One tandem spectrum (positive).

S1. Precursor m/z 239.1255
strong (>30%): 239.1257 [precursor] 221.1535 207.1015 179.1068 [C11H15O2+ (loss of H5NaO2)] 141.0909 [C8H13O2+ (loss of C3H7NaO2)] 137.0960 [C9H13O+ (loss of C2H7NaO3)] 123.0804 121.1011 119.0855 [C9H11+ (loss of C2H9NaO4)] 111.0804 [C7H11O+ (loss of C4H9NaO3)] 95.0856 [C7H11+ (loss of C4H9NaO4)]
medium (5-30%): 161.0960 [C11H13O+ (loss of H7NaO3)] 133.1011 [C10H13+ (loss of CH7NaO4)] 109.1011 [C8H13+ (loss of C3H7NaO4)] 109.0649 [C7H9O+ (loss of C4H11NaO3)] 107.0855 [C8H11+ (loss of C3H9NaO4)] 99.0441 [C5H7O2+ (loss of C6H13NaO2)] 97.0649 [C6H9O+ (loss of C5H11NaO3)]
Annotation: Ion formula probably C11H20NaO4+. This spectrum alone may not be enough to confirm it. Confidence 0.81. RT 8.7 min.

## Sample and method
Source given for the study: environmental samples
MS platform: Q Exactive
Preparation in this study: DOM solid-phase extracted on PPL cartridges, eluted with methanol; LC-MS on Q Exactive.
This injection: extract: PPL solid-phase extraction, methanol; material: seawater dissolved organic matter (PPL extract); setting: water depth 12 m
Data set: DOM - Patagonia Fjord
